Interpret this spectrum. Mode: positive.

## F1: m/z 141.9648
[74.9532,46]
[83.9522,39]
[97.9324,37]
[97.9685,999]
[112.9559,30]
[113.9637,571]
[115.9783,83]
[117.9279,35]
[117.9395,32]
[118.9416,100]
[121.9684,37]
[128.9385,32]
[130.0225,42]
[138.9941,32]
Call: Reads as inorganic or metal-containing ion. Confidence 0.80. Retention time: 4.2 min.

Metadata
MS platform: maXis
Study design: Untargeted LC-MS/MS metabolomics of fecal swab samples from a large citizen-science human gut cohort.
Run type: blank
Project: AmericanGut3K dataset
Keywords: Fecal
Accession: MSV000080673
